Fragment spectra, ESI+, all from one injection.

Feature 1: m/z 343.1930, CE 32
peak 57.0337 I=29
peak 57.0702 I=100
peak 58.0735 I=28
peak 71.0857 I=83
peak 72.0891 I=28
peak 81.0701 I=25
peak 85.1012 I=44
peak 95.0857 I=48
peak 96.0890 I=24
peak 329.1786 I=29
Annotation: Low-mass fragments fit 95.0857 C7H11+, 85.1012 C6H13+, 81.0701 C6H9+, 71.0857 C5H11+, 57.0702 C4H9+, 57.0337 C3H5O+. Candidate ion formulas, none certain: C21H28ClN2+, score 0.19. The spectrum may be mixed. tR 16.6 min.

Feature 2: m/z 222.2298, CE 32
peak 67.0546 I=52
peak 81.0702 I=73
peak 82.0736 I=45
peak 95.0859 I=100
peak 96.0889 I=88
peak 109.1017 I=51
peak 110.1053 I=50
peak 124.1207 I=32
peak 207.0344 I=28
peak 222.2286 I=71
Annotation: The ion is C16H29+. The selected precursor is its M+1 isotope peak. tR 16.2 min.

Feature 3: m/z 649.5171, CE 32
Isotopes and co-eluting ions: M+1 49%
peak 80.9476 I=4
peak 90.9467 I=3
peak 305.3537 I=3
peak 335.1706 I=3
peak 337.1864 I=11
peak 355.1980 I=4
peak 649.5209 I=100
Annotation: Tentative composition C41H70NaO4+. This ion alone may not settle the call. tR 16.5 min.

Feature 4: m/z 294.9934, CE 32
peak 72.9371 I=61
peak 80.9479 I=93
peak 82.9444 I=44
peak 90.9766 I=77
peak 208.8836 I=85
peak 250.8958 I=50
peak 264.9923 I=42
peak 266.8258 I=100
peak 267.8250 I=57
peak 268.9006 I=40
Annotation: Reads as inorganic or metal-containing ion. The spectrum may be mixed. tR 16.8 min.

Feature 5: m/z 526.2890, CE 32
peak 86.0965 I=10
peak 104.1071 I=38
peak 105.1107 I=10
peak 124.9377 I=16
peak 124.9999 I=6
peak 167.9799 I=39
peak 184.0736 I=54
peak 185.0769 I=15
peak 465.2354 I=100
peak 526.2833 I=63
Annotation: Low-mass fragments fit 104.1071 C5H14NO+, 86.0965 C5H12N+. Possible markers: 104.1071 (choline). The spectrum may be mixed. tR 16.3 min.

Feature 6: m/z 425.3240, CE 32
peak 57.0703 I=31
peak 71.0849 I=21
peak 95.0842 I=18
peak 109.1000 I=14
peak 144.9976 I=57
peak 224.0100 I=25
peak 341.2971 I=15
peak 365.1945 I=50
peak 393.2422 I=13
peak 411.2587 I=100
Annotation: Low-mass fragments fit 57.0703 C4H9+. The spectrum may be mixed. tR 16.6 min.

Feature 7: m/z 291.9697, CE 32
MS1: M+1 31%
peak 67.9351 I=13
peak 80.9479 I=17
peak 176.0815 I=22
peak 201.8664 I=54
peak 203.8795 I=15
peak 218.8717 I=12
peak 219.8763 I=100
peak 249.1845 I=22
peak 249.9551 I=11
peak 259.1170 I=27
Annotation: Reads as inorganic or metal-containing ion. tR 17.0 min.

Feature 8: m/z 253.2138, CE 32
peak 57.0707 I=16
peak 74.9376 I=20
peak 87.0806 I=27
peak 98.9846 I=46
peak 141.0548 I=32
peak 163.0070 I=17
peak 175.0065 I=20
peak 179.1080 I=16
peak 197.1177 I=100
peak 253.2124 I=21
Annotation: Low-mass fragments fit 87.0806 C5H11O+. The spectrum may be mixed. tR 16.5 min.

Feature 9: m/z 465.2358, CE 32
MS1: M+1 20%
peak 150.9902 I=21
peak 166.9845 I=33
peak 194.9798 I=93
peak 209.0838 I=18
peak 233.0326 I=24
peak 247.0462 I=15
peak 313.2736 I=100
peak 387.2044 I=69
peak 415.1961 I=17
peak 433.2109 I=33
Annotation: Precursor loses CH4O to 433.2109. Candidate ion formulas, none certain: C20H38N2O8P+, score 0.08. tR 16.2 min.

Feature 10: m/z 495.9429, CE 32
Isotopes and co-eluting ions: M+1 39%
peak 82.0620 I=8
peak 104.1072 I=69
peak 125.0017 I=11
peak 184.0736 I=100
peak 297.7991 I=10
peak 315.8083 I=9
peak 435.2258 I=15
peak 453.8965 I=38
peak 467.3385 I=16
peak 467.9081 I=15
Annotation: Reads as inorganic or metal-containing ion. tR 16.2 min.

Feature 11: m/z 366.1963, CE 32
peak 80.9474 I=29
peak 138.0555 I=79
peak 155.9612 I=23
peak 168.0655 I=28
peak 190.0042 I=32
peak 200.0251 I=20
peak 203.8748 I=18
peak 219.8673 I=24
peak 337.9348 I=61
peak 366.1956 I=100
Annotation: Low-mass fragments fit 138.0555 C7H8NO2+. tR 16.8 min.

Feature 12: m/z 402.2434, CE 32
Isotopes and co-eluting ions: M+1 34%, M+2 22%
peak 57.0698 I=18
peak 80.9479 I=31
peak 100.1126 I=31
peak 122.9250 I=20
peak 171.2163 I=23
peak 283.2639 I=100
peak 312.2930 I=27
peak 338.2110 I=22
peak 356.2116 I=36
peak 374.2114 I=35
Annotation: Precursor loses C2H4 to 374.2114. Low-mass fragments fit 100.1126 C6H14N+, 57.0698 C4H9+. tR 16.6 min.

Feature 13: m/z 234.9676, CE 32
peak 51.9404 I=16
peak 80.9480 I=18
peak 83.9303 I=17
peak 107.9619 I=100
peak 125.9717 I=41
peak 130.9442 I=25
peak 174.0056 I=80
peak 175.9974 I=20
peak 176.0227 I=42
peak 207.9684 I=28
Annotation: Reads as inorganic or metal-containing ion. tR 17.2 min.

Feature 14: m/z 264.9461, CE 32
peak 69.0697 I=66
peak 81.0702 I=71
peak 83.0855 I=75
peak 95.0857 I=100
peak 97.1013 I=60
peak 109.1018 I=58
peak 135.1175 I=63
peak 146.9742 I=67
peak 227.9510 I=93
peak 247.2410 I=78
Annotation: Not annotated. The spectrum may be mixed. tR 16.2 min.

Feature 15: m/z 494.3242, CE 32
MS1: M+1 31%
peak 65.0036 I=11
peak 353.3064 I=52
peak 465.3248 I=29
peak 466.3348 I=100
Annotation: Tentative composition C24H49NO7P+. tR 16.2 min.

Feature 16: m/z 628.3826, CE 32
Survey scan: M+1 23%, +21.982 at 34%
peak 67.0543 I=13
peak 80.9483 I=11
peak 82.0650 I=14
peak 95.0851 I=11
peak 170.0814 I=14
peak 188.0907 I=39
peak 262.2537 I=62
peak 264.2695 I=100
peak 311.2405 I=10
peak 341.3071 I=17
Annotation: Low-mass fragments fit 170.0814 C8H12NO3+, 95.0851 C7H11+, 82.0650 C5H8N+, 67.0543 C5H7+. tR 16.4 min.

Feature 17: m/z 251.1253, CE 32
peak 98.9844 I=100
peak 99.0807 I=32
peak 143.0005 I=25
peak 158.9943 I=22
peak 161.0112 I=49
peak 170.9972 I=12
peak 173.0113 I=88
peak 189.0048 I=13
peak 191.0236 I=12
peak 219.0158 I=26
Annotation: Low-mass fragments fit 99.0807 C6H11O+. The spectrum may be mixed. tR 16.4 min.

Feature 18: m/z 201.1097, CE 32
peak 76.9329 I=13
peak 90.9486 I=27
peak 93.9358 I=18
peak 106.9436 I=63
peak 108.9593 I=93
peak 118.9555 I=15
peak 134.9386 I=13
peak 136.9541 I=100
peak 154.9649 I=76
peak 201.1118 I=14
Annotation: Reads as inorganic or metal-containing ion. The spectrum may be mixed. tR 17.0 min.

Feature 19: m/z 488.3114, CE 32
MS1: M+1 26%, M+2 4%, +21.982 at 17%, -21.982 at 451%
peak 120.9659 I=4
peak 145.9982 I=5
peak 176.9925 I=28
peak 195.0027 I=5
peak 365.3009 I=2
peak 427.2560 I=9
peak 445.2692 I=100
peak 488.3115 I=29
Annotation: Probably LPE O-18:1, C23H48NO6P, as [M+Na]+. tR 16.5 min.
Peak assignments: 488.3115 C23H48NNaO6P+ (precursor); 445.2692 C21H43NaO6P+ loss of C2H5N; 195.0027 C3H9NaO6P+; 176.9925 C3H7NaO5P+; 145.9982 C2H6NNaO3P+

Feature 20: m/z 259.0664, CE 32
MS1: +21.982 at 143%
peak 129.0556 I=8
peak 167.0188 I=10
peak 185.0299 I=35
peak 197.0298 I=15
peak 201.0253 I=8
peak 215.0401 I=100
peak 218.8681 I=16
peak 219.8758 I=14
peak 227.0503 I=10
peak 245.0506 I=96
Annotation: No annotation. tR 16.9 min.

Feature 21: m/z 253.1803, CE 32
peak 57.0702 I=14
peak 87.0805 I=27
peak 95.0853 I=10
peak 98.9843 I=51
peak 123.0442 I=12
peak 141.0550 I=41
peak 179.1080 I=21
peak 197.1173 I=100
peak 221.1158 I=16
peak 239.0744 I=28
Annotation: Tentative composition C15H25O3+. The spectrum may be mixed. tR 16.7 min.
Peak assignments: 197.1173 C11H17O3+ loss of C4H8; 141.0550 C7H9O3+; 123.0442 C7H7O2+; 95.0853 C7H11+; 87.0805 C5H11O+; 57.0702 C4H9+

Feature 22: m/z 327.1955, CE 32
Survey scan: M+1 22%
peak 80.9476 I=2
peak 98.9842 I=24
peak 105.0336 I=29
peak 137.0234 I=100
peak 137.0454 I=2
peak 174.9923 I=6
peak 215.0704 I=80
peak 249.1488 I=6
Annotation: Candidate ion formulas, none certain: C21H27O3+, score 0.91. Assuming C21H27O3+: fragment formulas: 249.1488 C15H21O3+, 215.0704 C13H11O3+, 137.0234 C7H5O3+, 105.0336 C7H5O+. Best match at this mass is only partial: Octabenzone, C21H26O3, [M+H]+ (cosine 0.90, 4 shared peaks). tR 16.7 min.

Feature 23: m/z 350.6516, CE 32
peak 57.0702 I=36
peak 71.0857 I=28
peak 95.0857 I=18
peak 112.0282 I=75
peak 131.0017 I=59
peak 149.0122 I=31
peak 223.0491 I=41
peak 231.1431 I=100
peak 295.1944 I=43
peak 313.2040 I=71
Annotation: Low-mass fragments fit 95.0857 C7H11+, 71.0857 C5H11+, 57.0702 C4H9+. The spectrum may be mixed. tR 16.2 min.

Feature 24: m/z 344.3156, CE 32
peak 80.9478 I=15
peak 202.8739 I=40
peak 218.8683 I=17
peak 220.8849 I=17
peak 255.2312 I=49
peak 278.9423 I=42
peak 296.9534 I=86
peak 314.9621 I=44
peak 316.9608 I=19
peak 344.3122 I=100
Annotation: No annotation. The spectrum may be mixed. tR 17.0 min.

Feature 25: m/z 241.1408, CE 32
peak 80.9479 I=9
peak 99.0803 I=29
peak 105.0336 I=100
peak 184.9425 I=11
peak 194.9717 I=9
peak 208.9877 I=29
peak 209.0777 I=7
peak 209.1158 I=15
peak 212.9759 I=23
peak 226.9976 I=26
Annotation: Low-mass fragments fit 99.0803 C6H11O+. The spectrum may be mixed. tR 16.8 min.

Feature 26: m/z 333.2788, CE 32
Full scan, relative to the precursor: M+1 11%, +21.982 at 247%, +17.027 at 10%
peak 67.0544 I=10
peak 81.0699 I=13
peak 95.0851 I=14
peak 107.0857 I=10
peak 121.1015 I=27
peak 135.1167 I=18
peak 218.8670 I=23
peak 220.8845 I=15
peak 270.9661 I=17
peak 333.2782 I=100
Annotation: Ion C22H37O2+, likely [M+H]+ of C22H36O2; structure open. tR 16.7 min.

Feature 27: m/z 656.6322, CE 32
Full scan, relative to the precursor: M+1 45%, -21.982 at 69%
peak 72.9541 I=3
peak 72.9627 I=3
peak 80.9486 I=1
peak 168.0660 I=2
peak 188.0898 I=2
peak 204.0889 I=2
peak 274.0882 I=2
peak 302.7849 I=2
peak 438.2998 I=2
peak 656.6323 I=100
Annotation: The ion is C42H83NNaO2+. This ion alone may not settle the call. tR 16.8 min.

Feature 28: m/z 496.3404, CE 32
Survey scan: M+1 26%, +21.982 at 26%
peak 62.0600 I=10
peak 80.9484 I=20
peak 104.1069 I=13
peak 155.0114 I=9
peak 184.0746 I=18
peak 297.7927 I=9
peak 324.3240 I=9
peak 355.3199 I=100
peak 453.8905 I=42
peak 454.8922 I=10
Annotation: The ion is C24H51NO7P+. Likely class: Glycerophospholipids. This scan alone may not settle the call. tR 16.5 min.
Peak assignments: 355.3199 C22H43O3+; 155.0114 C3H8O5P+; 104.1069 C5H14NO+; 62.0600 C2H8NO+

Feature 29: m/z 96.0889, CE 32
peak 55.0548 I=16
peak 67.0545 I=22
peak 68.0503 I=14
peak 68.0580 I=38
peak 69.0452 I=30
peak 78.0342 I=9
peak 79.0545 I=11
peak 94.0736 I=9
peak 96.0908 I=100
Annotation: Precursor loses C2H4 to 68.0580. tR 16.2 min.

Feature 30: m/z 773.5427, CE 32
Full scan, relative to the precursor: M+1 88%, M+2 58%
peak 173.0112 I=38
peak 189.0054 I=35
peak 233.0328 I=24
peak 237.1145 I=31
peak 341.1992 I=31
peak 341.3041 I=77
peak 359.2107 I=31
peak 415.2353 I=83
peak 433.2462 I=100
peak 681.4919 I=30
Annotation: Not annotated. tR 16.7 min.

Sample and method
Species: Homo sapiens
Instrument: Thermo Q Exactive HF-X Orbitrap
Preparation in this study: Seminal plasma (50 µL) extracted with methanol containing tryptophan-d5, dried, reconstituted in water-methanol; reversed-phase UPLC HSS T3 C18, Q Exactive HF-X Orbitrap.
Birth outcome: Not-live birth
Material: seminal plasma
Clinical group: low semen quality
Sample metadata: seminal quality: LSQ
Dataset: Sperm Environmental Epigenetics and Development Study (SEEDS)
